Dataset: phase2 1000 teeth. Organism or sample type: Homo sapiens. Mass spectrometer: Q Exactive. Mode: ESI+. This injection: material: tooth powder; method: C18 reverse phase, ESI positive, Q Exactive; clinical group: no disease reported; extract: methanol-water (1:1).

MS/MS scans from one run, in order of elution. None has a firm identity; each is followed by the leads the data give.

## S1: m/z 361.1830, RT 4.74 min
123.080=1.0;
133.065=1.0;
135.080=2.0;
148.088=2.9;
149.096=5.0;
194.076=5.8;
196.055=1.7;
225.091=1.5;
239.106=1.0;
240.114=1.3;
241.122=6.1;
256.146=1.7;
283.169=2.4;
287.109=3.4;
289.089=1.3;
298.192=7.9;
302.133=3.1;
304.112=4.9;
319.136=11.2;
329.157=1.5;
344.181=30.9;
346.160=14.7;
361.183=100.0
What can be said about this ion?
Candidate ion formulas, none certain: C21H29O3S+ (100% of fragment height). If C21H29O3S+: peaks explained: 329.157 C20H25O2S+, 319.136 C18H23O3S+, 289.089 C16H17O3S+, 287.109 C17H19O2S+, 283.169 C19H23O2+, 241.122 C16H17O2+, 225.091 C15H13O2+, 149.096 C10H13O+, 135.080 C9H11O+. Precursor loses C3H6 to 319.136.

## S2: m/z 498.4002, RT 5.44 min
85.101=21.8 "C6H13+";
89.060=100.0 "C4H9O2+";
97.101=6.0 "C7H13+";
117.091=4.4 "C6H13O2+";
133.086=61.1 "C6H13O3+";
177.112=15.2 "C8H17O4+";
243.232=9.1 "C15H31O2+";
287.257=6.2;
327.201=12.6 "C14H31O8+";
481.375=15.8 "C25H53O8+ (NH3 lost)"
Annotation?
[M+NH4]+ of C25H52O8; a weak lead is CCCCCCCCCCCOCCOCCOCCOCCOCCOCCOCCO or something close to it. Likely class: Organooxygen compounds. Estimated probability 0.56.
Ranked candidates for C25H52O8 [M+NH4]+: CCCCCCCCCCCOCCOCCOCCOCCOCCOCCOCCO, p=0.56; none of these, p=0.44

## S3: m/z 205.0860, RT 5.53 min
113.964=24.4;
131.974=14.1;
149.023=100.0 "C8H5O3+ (C4H8 lost)"
Identity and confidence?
[M+H-H2O]+ of C12H14O4, probably Monobutyl phthalate, CCCCOC(=O)c1ccccc1C(=O)O. Likely class: Benzene and substituted derivatives. Estimated probability 0.73.
Ranked candidates for C12H14O4 [M+H-H2O]+: Monobutyl phthalate, CCCCOC(=O)c1ccccc1C(=O)O, p=0.73; none of these, p=0.27

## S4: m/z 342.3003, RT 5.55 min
80.897=4.6;
80.948=4.8;
81.070=7.5 "C6H9+";
83.086=5.3 "C6H11+";
91.912=5.9;
95.086=17.0 "C7H11+";
105.033=4.4 "C7H5O+";
119.086=9.5 "C9H11+";
121.101=4.9 "C9H13+";
158.033=4.5;
183.139=10.1 "C11H19O2+";
264.269=100.0 "C18H34N+ (C2H6O3 lost)";
301.142=20.6;
306.277=8.0;
307.263=8.3 "C20H35O2+ (H2O + NH3 lost)"
Identity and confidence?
C20H40NO3+; most likely C20H39NO3 as [M+H]+. No structure assigned. Likely class: Sphingolipids. Estimated probability 0.93.

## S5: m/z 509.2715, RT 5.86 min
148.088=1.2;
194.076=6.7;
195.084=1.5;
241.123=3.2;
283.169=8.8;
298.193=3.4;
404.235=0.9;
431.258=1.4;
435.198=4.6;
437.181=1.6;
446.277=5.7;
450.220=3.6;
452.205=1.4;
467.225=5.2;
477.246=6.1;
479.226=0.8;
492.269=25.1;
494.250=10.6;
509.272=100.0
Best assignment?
Precursor loses CH4O to 477.246, C3H6 to 467.225.

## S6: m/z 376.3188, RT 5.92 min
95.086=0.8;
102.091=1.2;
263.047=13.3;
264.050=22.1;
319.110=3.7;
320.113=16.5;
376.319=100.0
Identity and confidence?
Tentative composition C24H42NO2+. This scan alone may not settle the call.

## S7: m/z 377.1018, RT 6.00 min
89.060=3.2;
133.086=1.0;
195.124=0.9;
362.079=28.6 "C21H14O6+•";
377.102=100.0 "C22H17O6+ (precursor)"
What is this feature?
Tentative composition C22H17O6+. Estimated probability 0.51.
Ranked candidates for C22H16O6 [M+H]+: CC1(C)c2cc3c(cc2C(C)(C)c2cc4c(cc21)C(=O)OC4=O)C(=O)OC3=O, p=0.07; 5,7-Dihydroxy-6-methoxy-2-(4-phenoxyphenyl)chromen-4-one, COc1c(O)cc2oc(-c3ccc(Oc4ccccc4)cc3)cc(=O)c2c1O, p=0.05; none of these, p=0.88

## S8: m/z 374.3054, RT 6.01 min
121.065=100.0 "C8H9O+";
138.091=29.8 "C8H12NO+";
374.306=27.4 "C24H40NO2+ (precursor)"
What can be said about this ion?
C24H40NO2+; most likely C24H39NO2 as [M+H]+. No structure assigned. Likely class: Phenols. Estimated probability 0.97.

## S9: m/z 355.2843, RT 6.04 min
79.055=8.6 "C6H7+";
81.070=73.7 "C6H9+";
83.086=21.2 "C6H11+";
91.054=9.1 "C7H7+";
93.070=24.6 "C7H9+";
95.086=84.0 "C7H11+";
97.065=5.3 "C6H9O+";
97.102=10.1 "C7H13+";
100.076=5.3;
105.070=6.9 "C8H9+";
107.085=24.9 "C8H11+";
109.101=53.5 "C8H13+";
111.081=6.2 "C7H11O+";
118.086=4.6;
119.086=16.6 "C9H11+";
121.101=42.0 "C9H13+";
123.117=31.0 "C9H15+";
133.101=19.1 "C10H13+";
135.117=20.4 "C10H15+";
137.133=8.6 "C10H17+";
141.128=4.5 "C9H17O+";
147.117=15.9 "C11H15+";
149.133=23.3 "C11H17+";
151.148=4.9 "C11H19+";
161.133=15.3 "C12H17+";
163.148=25.1 "C12H19+";
165.163=5.5 "C12H21+";
175.148=14.8 "C13H19+";
177.164=4.4 "C13H21+";
189.164=4.4 "C14H21+";
218.868=4.9;
245.226=55.5 "C18H29+";
263.237=75.0 "C18H31O+ (C3H8O3 lost)";
308.899=8.7;
337.273=32.9 "C21H37O3+ (H2O lost)";
355.282=100.0 "C21H39O4+ (precursor)"
Identity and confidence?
C21H39O4+; most likely C21H38O4 as [M+H]+. No structure assigned. Estimated probability 0.95.

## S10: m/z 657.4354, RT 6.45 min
83.049=6.1 "C5H7O+";
101.060=3.1;
107.049=20.6 "C7H7O+";
149.060=13.0 "C9H9O2+";
161.081=4.7 "C7H13O4+";
163.112=34.4 "C11H15O+";
219.175=12.8 "C15H23O+";
259.169=14.4 "C17H23O2+";
260.173=19.7;
261.175=5.0;
267.123=100.0 "C14H19O5+";
323.186=80.7 "C18H27O5+";
369.357=3.4;
415.175=41.3 "C23H27O7+";
433.186=12.0 "C23H29O8+";
471.240=22.1;
527.300=26.4 "C31H43O7+";
531.259=4.1;
583.361=3.3;
633.924=3.2
Which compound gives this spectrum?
[M+H]+ of C39H60O8; best candidate, uncertain: CC(C)(C)c1cc(CCC(=O)OCC(CO)(CO)COC(=O)CCc2cc(C(C)(C)C)c(O)c(C(C)(C)C)c2)cc(C(C)(C)C)c1O. Likely class: Benzene and substituted derivatives. Estimated probability 0.61.
Ranked candidates for C39H60O8 [M+H]+: CC(C)(C)c1cc(CCC(=O)OCC(CO)(CO)COC(=O)CCc2cc(C(C)(C)C)c(O)c(C(C)(C)C)c2)cc(C(C)(C)C)c1O, p=0.61; CC(C)(C)c1cc(CCC(=O)OCC(C)(COC(=O)CCc2cc(C(C)(C)C)c(O)c(C(C)(C)C)c2)C(O)O)cc(C(C)(C)C)c1O, p=0.07; none of these, p=0.32

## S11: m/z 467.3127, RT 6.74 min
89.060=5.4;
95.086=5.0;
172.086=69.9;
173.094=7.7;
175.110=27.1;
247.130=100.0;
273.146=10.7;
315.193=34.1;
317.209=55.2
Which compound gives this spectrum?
Composition C23H48O7P+; not identified further. This scan alone may not settle the call.

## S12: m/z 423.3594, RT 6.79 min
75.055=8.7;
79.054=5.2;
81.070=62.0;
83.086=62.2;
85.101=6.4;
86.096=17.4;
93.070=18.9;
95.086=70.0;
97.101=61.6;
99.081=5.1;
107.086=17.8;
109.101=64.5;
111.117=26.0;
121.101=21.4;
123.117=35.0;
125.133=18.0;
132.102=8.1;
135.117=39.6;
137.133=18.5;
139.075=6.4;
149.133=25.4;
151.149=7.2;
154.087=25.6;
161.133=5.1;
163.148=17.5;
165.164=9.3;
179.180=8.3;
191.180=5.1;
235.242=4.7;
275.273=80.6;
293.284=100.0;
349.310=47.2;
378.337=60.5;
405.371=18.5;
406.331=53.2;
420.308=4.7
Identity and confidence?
Candidate ion formulas, none certain: C25H47N2O3+ (97% of fragment height). If right, neutral C25H46N2O3, [M+H]+. If C25H47N2O3+: assigned ions: 406.331 C25H44NO3+, 378.337 C24H44NO2+, 349.310 C23H41O2+, 293.284 C20H37O+, 275.273 C20H35+, 235.242 C17H31+, 191.180 C14H23+, 179.180 C13H23+, 165.164 C12H21+, 163.148 C12H19+, 161.133 C12H17+, 154.087 C8H12NO2+, 151.149 C11H19+, 149.133 C11H17+, 139.075 C8H11O2+, 137.133 C10H17+, 135.117 C10H15+, 132.102 C6H14NO2+, 125.133 C9H17+, 123.117 C9H15+, 121.101 C9H13+, 111.117 C8H15+, 109.101 C8H13+, 107.086 C8H11+, 99.081 C6H11O+, 97.101 C7H13+, 95.086 C7H11+, 93.070 C7H9+, 86.096 C5H12N+, 85.101 C6H13+, 83.086 C6H11+, 81.070 C6H9+, 79.054 C6H7+, 75.055 C2H7N2O+.

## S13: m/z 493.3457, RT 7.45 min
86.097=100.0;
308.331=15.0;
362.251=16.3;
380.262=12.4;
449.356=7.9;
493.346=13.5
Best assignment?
Candidate ion formulas, none certain: C28H49N2O3S+ (100% of fragment height). If right, neutral C28H48N2O3S, [M+H]+. If C28H49N2O3S+: fragments: 449.356 C27H49N2OS+, 380.262 C22H38NO2S+, 362.251 C22H36NOS+, 308.331 C21H42N+, 86.097 C5H12N+.

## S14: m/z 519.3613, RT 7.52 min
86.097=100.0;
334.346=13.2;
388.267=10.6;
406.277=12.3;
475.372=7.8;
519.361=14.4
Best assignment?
Candidate ion formulas, none certain: C30H51N2O3S+ (100% of fragment height). Small ions: 86.097 C5H12N+.

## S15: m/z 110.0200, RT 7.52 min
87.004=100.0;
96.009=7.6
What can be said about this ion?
Probably not a sample metabolite as such: magnesium adduct ion, MgC2H4N3O+. This scan alone may not settle the call. Estimated probability 0.90.

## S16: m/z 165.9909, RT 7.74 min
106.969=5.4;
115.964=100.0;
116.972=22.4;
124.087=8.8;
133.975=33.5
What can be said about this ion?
Reads as inorganic or metal-containing ion. Estimated probability 0.80.

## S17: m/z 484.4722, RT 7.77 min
81.070=11.9 "C6H9+";
83.086=6.7 "C6H11+";
95.085=17.2 "C7H11+";
97.101=3.8;
109.101=8.2 "C8H13+";
226.253=6.0 "C15H32N+";
228.232=40.8 "C14H30NO+";
238.253=32.1 "C16H32N+";
256.263=50.1 "C16H34NO+";
274.274=8.6 "C16H36NO2+";
448.452=6.9 "C30H58NO+ (2 H2O lost)";
466.462=100.0 "C30H60NO2+ (H2O lost)";
484.473=4.0 "C30H62NO3+ (precursor)"
Annotation?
Likely the lipid Cer 30:0;O2 (C30H61NO3, [M+H]+). Estimated probability 0.74.
